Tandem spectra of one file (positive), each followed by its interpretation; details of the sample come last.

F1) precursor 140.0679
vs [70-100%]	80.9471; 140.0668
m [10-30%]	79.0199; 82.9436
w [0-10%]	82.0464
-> Best ion formula, uncertain: C5H11NNaO2+. Another ion of the same compound would help confirm this. Some main peaks are unassigned, so the spectrum may be mixed. RT 0.3 min.

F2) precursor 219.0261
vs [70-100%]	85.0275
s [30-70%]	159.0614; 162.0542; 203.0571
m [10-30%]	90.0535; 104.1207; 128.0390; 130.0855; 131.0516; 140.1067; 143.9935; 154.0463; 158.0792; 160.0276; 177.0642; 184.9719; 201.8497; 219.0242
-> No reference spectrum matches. Formula: undetermined. Precursor loses C2H5NO2 to 143.9935. RT 0.3 min.

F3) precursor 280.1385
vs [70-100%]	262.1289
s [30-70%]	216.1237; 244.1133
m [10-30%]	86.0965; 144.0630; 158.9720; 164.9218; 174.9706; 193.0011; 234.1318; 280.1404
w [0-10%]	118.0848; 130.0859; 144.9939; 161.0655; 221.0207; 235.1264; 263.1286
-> C11H22NO7+; most likely C11H21NO7 as [M+H]+. No structure assigned. RT 0.4 min.

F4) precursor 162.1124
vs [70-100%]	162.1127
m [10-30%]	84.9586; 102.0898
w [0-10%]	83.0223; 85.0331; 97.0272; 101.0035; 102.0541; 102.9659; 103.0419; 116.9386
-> Best ion formula, uncertain: C7H16NO3+. RT 0.5 min.

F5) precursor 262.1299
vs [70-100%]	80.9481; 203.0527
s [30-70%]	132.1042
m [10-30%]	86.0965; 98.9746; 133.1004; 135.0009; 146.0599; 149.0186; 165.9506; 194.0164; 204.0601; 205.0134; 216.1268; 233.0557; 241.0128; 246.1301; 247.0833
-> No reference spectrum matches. Formula: undetermined. By mass alone: 133.1004 C10H13+, 86.0965 C5H12N+. Commonly read as 86.0965 (leucine or isoleucine immonium), though other structures fit. RT 0.5 min.

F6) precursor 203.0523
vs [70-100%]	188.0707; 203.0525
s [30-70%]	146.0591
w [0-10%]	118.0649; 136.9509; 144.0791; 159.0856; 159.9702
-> Probably not a sample metabolite as such: calcium adduct ion, CaC6H15N2OS+. (p = 0.57). RT 0.5 min.

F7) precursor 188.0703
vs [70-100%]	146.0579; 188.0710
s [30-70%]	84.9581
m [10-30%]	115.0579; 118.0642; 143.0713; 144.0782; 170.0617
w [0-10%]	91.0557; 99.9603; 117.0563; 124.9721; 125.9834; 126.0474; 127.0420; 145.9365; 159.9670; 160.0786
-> The ion is C11H10NO2+. RT 0.6 min.

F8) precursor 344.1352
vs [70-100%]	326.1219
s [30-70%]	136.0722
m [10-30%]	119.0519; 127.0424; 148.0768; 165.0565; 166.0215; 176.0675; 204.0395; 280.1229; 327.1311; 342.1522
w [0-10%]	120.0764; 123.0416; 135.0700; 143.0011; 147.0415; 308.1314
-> Best ion formula, uncertain: C15H22NO8+. A better scan would help confirm this. (p = 0.90). RT 0.6 min.
Peak assignments: m/z 327.1311 C15H21NO7+•; m/z 326.1219 C15H20NO7+ loss of H2O; m/z 165.0565 C12H7N+•

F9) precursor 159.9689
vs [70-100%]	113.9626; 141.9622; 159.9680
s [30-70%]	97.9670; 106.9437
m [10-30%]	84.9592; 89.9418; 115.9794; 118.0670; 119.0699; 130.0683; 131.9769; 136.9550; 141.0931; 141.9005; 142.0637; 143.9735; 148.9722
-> Likely inorganic or metal-containing ion. (p = 0.65). RT 0.7 min.

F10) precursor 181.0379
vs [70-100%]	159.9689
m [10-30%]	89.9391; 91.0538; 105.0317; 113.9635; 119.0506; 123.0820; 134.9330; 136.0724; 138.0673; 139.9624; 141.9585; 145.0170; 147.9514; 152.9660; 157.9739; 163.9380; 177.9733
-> Likely inorganic or metal-containing ion. (p = 0.65). RT 0.8 min.

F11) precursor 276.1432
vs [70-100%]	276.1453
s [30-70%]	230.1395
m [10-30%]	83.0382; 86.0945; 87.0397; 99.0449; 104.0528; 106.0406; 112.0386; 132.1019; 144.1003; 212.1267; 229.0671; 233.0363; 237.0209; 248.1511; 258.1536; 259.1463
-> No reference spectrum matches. Formula: undetermined. Precursor loses CH2O2 + H2O to 212.1267, C5H8O4 to 144.1003. By mass alone: 132.1019 C6H14NO2+, 112.0386 C5H6NO2+. RT 0.8 min.

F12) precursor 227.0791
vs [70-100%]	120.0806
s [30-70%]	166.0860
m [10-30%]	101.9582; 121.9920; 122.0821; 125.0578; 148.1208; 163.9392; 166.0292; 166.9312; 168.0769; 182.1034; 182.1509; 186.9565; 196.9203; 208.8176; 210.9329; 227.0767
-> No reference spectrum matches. Formula: undetermined. By mass alone: 166.0860 C9H12NO2+, 120.0806 C8H10N+. Commonly read as 120.0806 (phenylalanine immonium), though other structures fit. RT 0.8 min.

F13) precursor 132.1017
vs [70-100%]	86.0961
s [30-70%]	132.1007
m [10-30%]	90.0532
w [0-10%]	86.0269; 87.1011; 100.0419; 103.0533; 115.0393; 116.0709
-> [M+H]+ of C6H13NO2; a weak lead is Leucine, CC(C)CC(N)C(=O)O or something close to it. A better scan would help confirm this. (p = 0.54). RT 0.8 min.
Ranked candidates for C6H13NO2 [M+H]+: Leucine, CC(C)CC(N)C(=O)O 0.54; none of these 0.46
Peak assignments: m/z 132.1007 C6H14NO2+ (precursor); m/z 116.0709 C5H10NO2+ loss of CH4; m/z 86.0961 C5H12N+ loss of CH2O2

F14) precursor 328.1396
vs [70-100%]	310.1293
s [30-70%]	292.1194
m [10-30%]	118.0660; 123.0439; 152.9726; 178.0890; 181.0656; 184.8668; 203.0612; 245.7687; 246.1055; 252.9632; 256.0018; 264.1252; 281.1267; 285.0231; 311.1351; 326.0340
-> The ion is C15H22NO7+. A better scan would help confirm this. RT 0.9 min.

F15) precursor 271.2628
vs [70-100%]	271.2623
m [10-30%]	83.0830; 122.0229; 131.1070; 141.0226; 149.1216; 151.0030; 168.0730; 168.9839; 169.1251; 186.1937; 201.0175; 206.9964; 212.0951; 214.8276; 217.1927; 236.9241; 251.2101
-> Best ion formula, uncertain: C17H35O2+. Some main peaks are unassigned, so the spectrum may be mixed. RT 0.9 min.

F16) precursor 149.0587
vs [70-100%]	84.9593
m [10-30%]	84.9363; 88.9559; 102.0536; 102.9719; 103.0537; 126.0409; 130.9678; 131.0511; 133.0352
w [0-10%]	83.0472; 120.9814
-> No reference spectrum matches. Formula: undetermined. Precursor loses CH2O2 to 103.0537. By mass alone: 103.0537 C8H7+. RT 1.0 min.

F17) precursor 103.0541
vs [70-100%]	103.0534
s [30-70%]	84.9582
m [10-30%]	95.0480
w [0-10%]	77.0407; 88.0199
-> The ion is C8H7+. Possibly formed in the source. RT 1.1 min.

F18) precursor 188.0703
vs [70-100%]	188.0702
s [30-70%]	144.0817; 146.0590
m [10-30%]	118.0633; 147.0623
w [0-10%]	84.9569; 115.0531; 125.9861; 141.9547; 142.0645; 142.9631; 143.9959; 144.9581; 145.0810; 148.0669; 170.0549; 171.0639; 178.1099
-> The ion is C11H10NO2+. RT 1.2 min.

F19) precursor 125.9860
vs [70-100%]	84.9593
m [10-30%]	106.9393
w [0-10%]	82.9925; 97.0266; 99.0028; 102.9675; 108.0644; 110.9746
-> Probably not a sample metabolite as such: calcium adduct ion, CaC3H4NO2+. (p = 0.65). RT 1.2 min.

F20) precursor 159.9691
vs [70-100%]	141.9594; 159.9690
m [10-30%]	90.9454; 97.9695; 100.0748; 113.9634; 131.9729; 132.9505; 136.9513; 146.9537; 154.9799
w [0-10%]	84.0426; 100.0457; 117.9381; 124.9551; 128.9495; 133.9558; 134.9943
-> Likely inorganic or metal-containing ion. (p = 0.65). RT 1.3 min.

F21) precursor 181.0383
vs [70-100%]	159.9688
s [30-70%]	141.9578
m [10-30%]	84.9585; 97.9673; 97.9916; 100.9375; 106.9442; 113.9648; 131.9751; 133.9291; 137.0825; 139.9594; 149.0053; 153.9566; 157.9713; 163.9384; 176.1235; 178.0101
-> Likely inorganic or metal-containing ion. (p = 0.65). RT 1.3 min.

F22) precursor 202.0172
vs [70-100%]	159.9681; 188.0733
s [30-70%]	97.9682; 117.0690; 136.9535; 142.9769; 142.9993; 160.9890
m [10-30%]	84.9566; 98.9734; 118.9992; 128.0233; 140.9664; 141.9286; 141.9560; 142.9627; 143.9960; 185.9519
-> Best ion formula, uncertain: C7H8NO4S+. A better scan would help confirm this. Some main peaks are unassigned, so the spectrum may be mixed. RT 1.3 min.

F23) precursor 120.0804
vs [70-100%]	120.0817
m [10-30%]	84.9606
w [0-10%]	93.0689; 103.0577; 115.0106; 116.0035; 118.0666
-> Best ion formula, uncertain: C8H10N+. RT 1.4 min.

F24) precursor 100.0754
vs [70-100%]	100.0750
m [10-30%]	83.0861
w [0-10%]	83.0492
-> Best ion formula, uncertain: C5H10NO+. A better scan would help confirm this. RT 1.4 min.

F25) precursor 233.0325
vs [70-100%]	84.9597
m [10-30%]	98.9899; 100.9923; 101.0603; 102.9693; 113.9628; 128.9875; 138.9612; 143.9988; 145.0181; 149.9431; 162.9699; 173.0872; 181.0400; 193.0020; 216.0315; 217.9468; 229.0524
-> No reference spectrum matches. Formula: undetermined. RT 1.5 min.

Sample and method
Organism or sample type: Homo sapiens
MS platform: maXis 4G
Preparation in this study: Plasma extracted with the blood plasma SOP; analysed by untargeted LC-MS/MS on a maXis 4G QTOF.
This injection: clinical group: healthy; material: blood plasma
Study: Nobel twin study blood plasma
Repository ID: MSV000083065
